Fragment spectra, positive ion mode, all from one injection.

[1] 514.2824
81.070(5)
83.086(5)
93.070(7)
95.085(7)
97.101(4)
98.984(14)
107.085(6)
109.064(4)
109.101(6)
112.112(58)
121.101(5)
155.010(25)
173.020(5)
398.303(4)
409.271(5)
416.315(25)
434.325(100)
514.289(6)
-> Mass differences fit SO3 to 434.325. Low-mass fragments fit 112.112 C7H14N+, 109.101 C8H13+, 107.085 C8H11+, 95.085 C7H11+, 93.070 C7H9+, 81.070 C6H9+. RT = 10.0 min

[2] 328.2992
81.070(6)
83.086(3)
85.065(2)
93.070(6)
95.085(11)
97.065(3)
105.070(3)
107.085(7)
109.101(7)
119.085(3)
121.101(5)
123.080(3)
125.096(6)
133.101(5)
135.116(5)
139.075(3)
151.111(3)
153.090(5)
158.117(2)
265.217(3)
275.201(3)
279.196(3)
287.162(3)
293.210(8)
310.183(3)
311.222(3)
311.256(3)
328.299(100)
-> Low-mass fragments fit 135.116 C10H15+, 125.096 C8H13O+, 123.080 C8H11O+, 119.085 C9H11+, 109.101 C8H13+, 107.085 C8H11+, 105.070 C8H9+, 97.065 C6H9O+, 95.085 C7H11+, 93.070 C7H9+, 85.065 C5H9O+, 83.086 C6H11+, 81.070 C6H9+. RT = 10.1 min

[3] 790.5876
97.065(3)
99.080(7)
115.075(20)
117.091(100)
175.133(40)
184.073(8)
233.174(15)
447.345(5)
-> Likely CC(O)COC(C)COC(C)COC(C)COC(C)COC(C)COC(C)COC(C)COC(C)COC(C)COC(C)COC(C)COC(C)CO (C39H80O14, [M+NH4]+). Likely class: Organooxygen compounds. Estimated probability 0.76. RT = 10.1 min.
Candidates for C39H80O14 [M+NH4]+, with the chance of each: CC(O)COC(C)COC(C)COC(C)COC(C)COC(C)COC(C)COC(C)COC(C)COC(C)COC(C)COC(C)COC(C)CO: 76%; none of these: 24%
Peak assignments: 99.080 = C6H11O+; 115.075 = C6H11O2+; 117.091 = C6H13O2+; 175.133 = C9H19O3+; 233.174 = C12H25O4+

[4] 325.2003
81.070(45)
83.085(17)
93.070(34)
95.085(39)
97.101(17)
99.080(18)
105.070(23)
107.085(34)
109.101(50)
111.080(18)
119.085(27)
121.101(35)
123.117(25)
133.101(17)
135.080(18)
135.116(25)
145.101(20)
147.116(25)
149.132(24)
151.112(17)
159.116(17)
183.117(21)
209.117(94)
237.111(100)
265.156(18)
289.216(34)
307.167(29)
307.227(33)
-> Likely formula C18H28O5 ([M+H]+, ion C18H29O5+). Estimated probability 0.76. RT = 10.1 min.
Peak assignments: 81.070 = C6H9+; 83.085 = C6H11+; 93.070 = C7H9+; 95.085 = C7H11+; 97.101 = C7H13+; 99.080 = C6H11O+; 105.070 = C8H9+; 107.085 = C8H11+; 109.101 = C8H13+; 111.080 = C7H11O+; 119.085 = C9H11+; 123.117 = C9H15+; 135.080 = C9H11O+; 135.116 = C10H15+; 147.116 = C11H15+; 149.132 = C11H17+; 151.112 = C10H15O+; 159.116 = C12H15+; 209.117 = C12H17O3+; 237.111 = C13H17O4+

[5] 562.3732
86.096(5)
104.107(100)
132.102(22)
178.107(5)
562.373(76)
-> Ion formula probably C32H52NO7+. Likely class: Glycerolipids. Estimated probability 0.85. RT = 10.1 min.
Peak assignments: 86.096 = C5H12N+; 104.107 = C5H14NO+; 132.102 = C6H14NO2+; 178.107 = C7H16NO4+; 562.373 = C32H52NO7+ (precursor)

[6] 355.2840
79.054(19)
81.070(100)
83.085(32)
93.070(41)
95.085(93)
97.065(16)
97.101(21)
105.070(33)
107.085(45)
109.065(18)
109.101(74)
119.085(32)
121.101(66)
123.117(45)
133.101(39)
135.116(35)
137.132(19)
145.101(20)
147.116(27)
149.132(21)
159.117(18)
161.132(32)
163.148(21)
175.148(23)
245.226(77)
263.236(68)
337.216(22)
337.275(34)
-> Likely formula C21H38O4 ([M+H]+, ion C21H39O4+). Estimated probability 0.93. RT = 10.1 min.
Peak assignments: 79.054 = C6H7+; 81.070 = C6H9+; 83.085 = C6H11+; 93.070 = C7H9+; 95.085 = C7H11+; 97.065 = C6H9O+; 97.101 = C7H13+; 105.070 = C8H9+; 107.085 = C8H11+; 109.065 = C7H9O+; 109.101 = C8H13+; 119.085 = C9H11+; 123.117 = C9H15+; 135.116 = C10H15+; 137.132 = C10H17+; 147.116 = C11H15+; 149.132 = C11H17+; 159.117 = C12H15+; 161.132 = C12H17+; 163.148 = C12H19+; 175.148 = C13H19+; 245.226 = C18H29+; 263.236 = C18H31O+

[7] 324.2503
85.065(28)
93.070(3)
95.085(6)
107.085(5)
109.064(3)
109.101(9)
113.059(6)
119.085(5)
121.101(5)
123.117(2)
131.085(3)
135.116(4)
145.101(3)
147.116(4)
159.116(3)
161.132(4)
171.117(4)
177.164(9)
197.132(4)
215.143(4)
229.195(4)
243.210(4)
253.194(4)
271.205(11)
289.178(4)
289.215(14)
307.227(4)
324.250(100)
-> Low-mass fragments fit 123.117 C9H15+, 119.085 C9H11+, 113.059 C6H9O2+, 109.101 C8H13+, 109.064 C7H9O+, 107.085 C8H11+, 95.085 C7H11+, 93.070 C7H9+, 85.065 C5H9O+. RT = 10.1 min

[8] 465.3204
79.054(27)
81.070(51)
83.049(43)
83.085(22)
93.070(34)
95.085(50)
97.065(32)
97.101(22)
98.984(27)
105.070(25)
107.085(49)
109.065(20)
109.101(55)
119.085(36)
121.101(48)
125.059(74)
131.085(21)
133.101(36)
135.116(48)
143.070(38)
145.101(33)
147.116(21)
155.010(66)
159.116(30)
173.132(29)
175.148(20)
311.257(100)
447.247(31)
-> The ion is C27H45O6+. This scan alone may not settle the call. Estimated probability 0.98. RT = 10.2 min.
Peak assignments: 79.054 = C6H7+; 81.070 = C6H9+; 83.049 = C5H7O+; 83.085 = C6H11+; 93.070 = C7H9+; 95.085 = C7H11+; 97.065 = C6H9O+; 97.101 = C7H13+; 105.070 = C8H9+; 107.085 = C8H11+; 109.065 = C7H9O+; 109.101 = C8H13+; 119.085 = C9H11+; 125.059 = C7H9O2+; 131.085 = C10H11+; 135.116 = C10H15+; 143.070 = C7H11O3+; 147.116 = C11H15+; 159.116 = C12H15+; 173.132 = C13H17+; 175.148 = C13H19+; 311.257 = C19H35O3+

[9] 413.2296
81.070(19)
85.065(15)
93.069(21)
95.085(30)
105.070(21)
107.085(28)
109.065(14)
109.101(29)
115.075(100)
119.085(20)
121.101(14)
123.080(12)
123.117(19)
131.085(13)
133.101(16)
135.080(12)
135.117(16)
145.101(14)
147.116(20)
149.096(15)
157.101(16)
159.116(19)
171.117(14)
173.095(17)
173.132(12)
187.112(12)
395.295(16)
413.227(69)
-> Likely formula C18H37O8P ([M+H]+, ion C18H38O8P+). This scan alone may not settle the call. Estimated probability 0.74. RT = 10.2 min.
Candidates for C18H37O8P [M+H]+, with the chance of each: CCCCOCCOP(=O)(OCCOCCCC)OCC(=O)OCCCC (in silico): 12%; none of these: 88%
Peak assignments: 81.070 = C6H9+; 85.065 = C5H9O+; 93.069 = C7H9+; 95.085 = C7H11+; 105.070 = C8H9+; 107.085 = C8H11+; 109.065 = C7H9O+; 109.101 = C8H13+; 115.075 = C6H11O2+; 119.085 = C9H11+; 123.080 = C8H11O+; 123.117 = C9H15+; 131.085 = C10H11+; 135.080 = C9H11O+; 135.117 = C10H15+; 147.116 = C11H15+; 149.096 = C10H13O+; 157.101 = C12H13+; 159.116 = C12H15+; 171.117 = C13H15+; 173.095 = C12H13O+; 173.132 = C13H17+; 187.112 = C13H15O+; 413.227 = C18H38O8P+ (precursor)

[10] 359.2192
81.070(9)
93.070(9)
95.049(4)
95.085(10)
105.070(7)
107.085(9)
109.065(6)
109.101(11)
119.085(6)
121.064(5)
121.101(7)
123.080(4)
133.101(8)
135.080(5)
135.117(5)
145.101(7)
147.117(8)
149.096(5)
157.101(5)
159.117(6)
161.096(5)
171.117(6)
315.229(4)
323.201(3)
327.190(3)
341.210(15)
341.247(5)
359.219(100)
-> Ion formula probably C20H32NaO4+. Estimated probability 0.85. RT = 10.2 min.
Peak assignments: 81.070 = C6H9+; 93.070 = C7H9+; 95.049 = C6H7O+; 95.085 = C7H11+; 105.070 = C8H9+; 107.085 = C8H11+; 109.065 = C7H9O+; 109.101 = C8H13+; 119.085 = C9H11+; 121.064 = C8H9O+; 123.080 = C8H11O+; 135.080 = C9H11O+; 135.117 = C10H15+; 147.117 = C11H15+; 149.096 = C10H13O+; 157.101 = C12H13+; 159.117 = C12H15+; 161.096 = C11H13O+; 171.117 = C13H15+; 315.229 = C19H32NaO2+; 359.219 = C20H32NaO4+ (precursor)

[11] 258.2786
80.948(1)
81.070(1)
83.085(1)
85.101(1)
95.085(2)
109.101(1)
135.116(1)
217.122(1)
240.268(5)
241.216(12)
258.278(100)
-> Mass differences fit H2O to 240.268. Low-mass fragments fit 85.101 C6H13+. RT = 10.3 min

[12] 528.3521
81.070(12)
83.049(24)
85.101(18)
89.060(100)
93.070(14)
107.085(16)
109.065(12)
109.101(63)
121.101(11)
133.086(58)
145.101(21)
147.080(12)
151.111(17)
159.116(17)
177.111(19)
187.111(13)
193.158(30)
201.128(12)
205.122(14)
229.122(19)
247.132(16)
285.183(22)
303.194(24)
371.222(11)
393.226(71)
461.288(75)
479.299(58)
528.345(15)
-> Likely formula C28H46O8 ([M+NH4]+, ion C28H50NO8+). Estimated probability 0.81. RT = 10.3 min.
Peak assignments: 81.070 = C6H9+; 83.049 = C5H7O+; 85.101 = C6H13+; 93.070 = C7H9+; 107.085 = C8H11+; 109.065 = C7H9O+; 109.101 = C8H13+; 147.080 = C10H11O+; 151.111 = C10H15O+; 159.116 = C12H15+; 187.111 = C13H15O+; 193.158 = C13H21O+; 201.128 = C14H17O+; 205.122 = C13H17O2+; 229.122 = C15H17O2+; 247.132 = C15H19O3+; 285.183 = C19H25O2+; 461.288 = C27H41O6+; 479.299 = C27H43O7+

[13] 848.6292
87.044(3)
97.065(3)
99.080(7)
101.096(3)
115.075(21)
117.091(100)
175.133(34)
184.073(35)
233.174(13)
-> Low-mass fragments fit 117.091 C6H13O2+, 115.075 C6H11O2+, 99.080 C6H11O+. RT = 10.3 min

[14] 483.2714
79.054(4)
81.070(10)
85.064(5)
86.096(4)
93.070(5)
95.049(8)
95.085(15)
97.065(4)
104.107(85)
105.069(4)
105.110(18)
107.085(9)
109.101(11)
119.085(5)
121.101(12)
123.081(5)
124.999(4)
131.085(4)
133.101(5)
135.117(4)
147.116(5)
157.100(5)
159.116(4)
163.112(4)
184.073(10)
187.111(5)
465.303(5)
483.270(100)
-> Ion formula probably C22H44O9P+. This scan alone may not settle the call. RT = 10.4 min

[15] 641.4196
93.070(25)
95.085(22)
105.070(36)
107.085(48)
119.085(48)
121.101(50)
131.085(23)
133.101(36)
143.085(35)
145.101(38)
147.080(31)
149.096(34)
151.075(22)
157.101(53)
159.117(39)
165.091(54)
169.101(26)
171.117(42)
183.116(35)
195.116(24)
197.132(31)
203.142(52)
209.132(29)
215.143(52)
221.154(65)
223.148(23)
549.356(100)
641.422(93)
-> The ion is C42H57O5+. Likely class: Prenol lipids. Estimated probability 0.95. RT = 10.4 min.
Candidates for C42H58O6 [M+H-H2O]+, with the chance of each: Fucoxanthin, CC(=O)OC1CC(C)(C)C(=C=CC(C)=CC=CC(C)=CC=CC=C(C)C=CC=C(C)C(=O)CC23OC2(C)CC(O)CC3(C)C)C(C)(O)C1: 23%; none of these: 77%
Peak assignments: 93.070 = C7H9+; 95.085 = C7H11+; 105.070 = C8H9+; 107.085 = C8H11+; 119.085 = C9H11+; 131.085 = C10H11+; 143.085 = C11H11+; 147.080 = C10H11O+; 149.096 = C10H13O+; 151.075 = C9H11O2+; 157.101 = C12H13+; 159.117 = C12H15+; 165.091 = C10H13O2+; 169.101 = C13H13+; 171.117 = C13H15+; 183.116 = C14H15+; 195.116 = C15H15+; 197.132 = C15H17+; 203.142 = C14H19O+; 209.132 = C16H17+; 215.143 = C15H19O+; 223.148 = C17H19+; 549.356 = C35H49O5+; 641.422 = C42H57O5+ (precursor)

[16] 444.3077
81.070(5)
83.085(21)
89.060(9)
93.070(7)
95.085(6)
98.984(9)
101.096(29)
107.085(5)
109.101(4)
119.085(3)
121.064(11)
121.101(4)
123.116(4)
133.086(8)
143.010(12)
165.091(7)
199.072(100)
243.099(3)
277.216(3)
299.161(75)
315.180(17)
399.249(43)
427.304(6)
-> Likely formula C20H43O7P ([M+NH4]+, ion C20H47NO7P+). This scan alone may not settle the call. Estimated probability 0.78. RT = 10.4 min.
Peak assignments: 81.070 = C6H9+; 83.085 = C6H11+; 89.060 = C4H9O2+; 93.070 = C7H9+; 95.085 = C7H11+; 98.984 = H4O4P+; 101.096 = C6H13O+; 107.085 = C8H11+; 109.101 = C8H13+; 121.064 = C8H9O+; 143.010 = C2H8O5P+; 165.091 = C10H13O2+; 199.072 = C6H16O5P+; 299.161 = C12H28O6P+; 399.249 = C18H40O7P+

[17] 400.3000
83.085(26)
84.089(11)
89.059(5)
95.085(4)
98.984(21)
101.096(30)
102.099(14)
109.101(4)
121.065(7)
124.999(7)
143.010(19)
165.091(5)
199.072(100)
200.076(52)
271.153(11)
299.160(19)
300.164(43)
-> Low-mass fragments fit 121.065 C8H9O+, 101.096 C6H13O+, 83.085 C6H11+. RT = 10.4 min

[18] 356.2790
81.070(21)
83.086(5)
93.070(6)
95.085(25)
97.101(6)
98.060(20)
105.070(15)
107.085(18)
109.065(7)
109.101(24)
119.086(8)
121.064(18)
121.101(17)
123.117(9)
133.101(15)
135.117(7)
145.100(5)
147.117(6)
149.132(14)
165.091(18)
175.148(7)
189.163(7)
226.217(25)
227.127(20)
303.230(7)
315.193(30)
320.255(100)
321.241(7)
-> The ion is C20H38NO4+. Estimated probability 0.96. RT = 10.4 min.
Peak assignments: 81.070 = C6H9+; 83.086 = C6H11+; 93.070 = C7H9+; 95.085 = C7H11+; 97.101 = C7H13+; 98.060 = C5H8NO+; 105.070 = C8H9+; 107.085 = C8H11+; 109.065 = C7H9O+; 109.101 = C8H13+; 119.086 = C9H11+; 121.064 = C8H9O+; 123.117 = C9H15+; 135.117 = C10H15+; 147.117 = C11H15+; 149.132 = C11H17+; 165.091 = C10H13O2+; 175.148 = C13H19+; 189.163 = C14H21+; 226.217 = C14H28NO+; 227.127 = C12H19O4+; 303.230 = C20H31O2+; 321.241 = C20H33O3+

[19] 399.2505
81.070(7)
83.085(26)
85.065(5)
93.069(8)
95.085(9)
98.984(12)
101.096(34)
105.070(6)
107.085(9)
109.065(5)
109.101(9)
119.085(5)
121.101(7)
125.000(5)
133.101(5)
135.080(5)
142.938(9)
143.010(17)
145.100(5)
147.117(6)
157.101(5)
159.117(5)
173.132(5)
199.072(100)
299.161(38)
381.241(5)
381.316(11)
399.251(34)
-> Likely Tri(butoxyethyl)phosphate, CCCCOCCOP(=O)(OCCOCCCC)OCCOCCCC (C18H39O7P, [M+H]+). Likely class: Organic phosphoric acids and derivatives. Estimated probability 0.83. RT = 10.5 min.
Candidates for C18H39O7P [M+H]+, with the chance of each: Tri(butoxyethyl)phosphate, CCCCOCCOP(=O)(OCCOCCCC)OCCOCCCC: 83%; none of these: 17%
Peak assignments: 81.070 = C6H9+; 83.085 = C6H11+; 85.065 = C5H9O+; 93.069 = C7H9+; 95.085 = C7H11+; 98.984 = H4O4P+; 101.096 = C6H13O+ (*CCOCCCC); 105.070 = C8H9+; 107.085 = C8H11+; 109.065 = C7H9O+; 109.101 = C8H13+; 119.085 = C9H11+; 125.000 = C2H6O4P+; 135.080 = C9H11O+; 143.010 = C2H8O5P+; 147.117 = C11H15+; 157.101 = C12H13+; 159.117 = C12H15+; 173.132 = C13H17+; 199.072 = C6H16O5P+; 299.161 = C12H28O6P+ (*OP(=O)(OCCOCCCC)OCCOCCCC); 381.241 = C18H38O6P+; 399.251 = C18H40O7P+ (precursor)
